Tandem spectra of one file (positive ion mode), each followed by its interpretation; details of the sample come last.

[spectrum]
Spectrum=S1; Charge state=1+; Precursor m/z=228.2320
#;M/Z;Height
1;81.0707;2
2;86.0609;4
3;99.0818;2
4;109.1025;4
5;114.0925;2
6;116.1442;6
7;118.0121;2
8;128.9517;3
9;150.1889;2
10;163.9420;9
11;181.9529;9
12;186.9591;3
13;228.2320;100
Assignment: C14H30NO+; most likely C14H29NO as [M+H]+. No structure assigned. It comes off at 227 s.

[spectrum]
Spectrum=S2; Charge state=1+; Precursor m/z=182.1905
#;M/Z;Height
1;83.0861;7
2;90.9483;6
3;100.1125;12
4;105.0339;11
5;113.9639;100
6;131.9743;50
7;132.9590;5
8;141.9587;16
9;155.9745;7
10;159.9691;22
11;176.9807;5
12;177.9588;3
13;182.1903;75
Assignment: Ion formula C12H24N+; adduct and structure open. Some main peaks are unassigned, so the spectrum may be mixed. It comes off at 229 s.

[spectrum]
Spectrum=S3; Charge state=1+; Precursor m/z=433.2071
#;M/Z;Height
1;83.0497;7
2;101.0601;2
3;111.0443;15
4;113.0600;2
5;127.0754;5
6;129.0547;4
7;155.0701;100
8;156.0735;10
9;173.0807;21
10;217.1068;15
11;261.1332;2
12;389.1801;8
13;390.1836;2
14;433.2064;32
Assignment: Tentatively 1,4,7,14,17,20-hexaoxacyclohexacosane-8,13,21,26-tetrone, O=C1CCCCC(=O)OCCOCCOC(=O)CCCCC(=O)OCCOCCO1 (C20H32O10, [M+H]+). Class: Carboxylic acids and derivatives. (p = 0.67). It comes off at 227 s.
Structure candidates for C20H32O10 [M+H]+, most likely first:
  0.67 1,4,7,14,17,20-hexaoxacyclohexacosane-8,13,21,26-tetrone, O=C1CCCCC(=O)OCCOCCOC(=O)CCCCC(=O)OCCOCCO1
  0.33 not listed
Peak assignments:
  83.0497 C5H7O+
  111.0443 C6H7O2+
  127.0754 C7H11O2+
  129.0547 C6H9O3+
  155.0701 C8H11O3+
  173.0807 C8H13O4+
  217.1068 C10H17O5+
  389.1801 C18H29O9+
  433.2064 C20H33O10+ precursor

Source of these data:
Mass spectrometer: Q Exactive
Study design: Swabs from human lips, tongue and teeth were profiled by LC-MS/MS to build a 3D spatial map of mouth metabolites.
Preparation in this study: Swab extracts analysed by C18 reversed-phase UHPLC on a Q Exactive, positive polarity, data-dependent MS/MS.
Run type: standard
Method: C18 RP-UHPLC, Q Exactive, positive mode
Project: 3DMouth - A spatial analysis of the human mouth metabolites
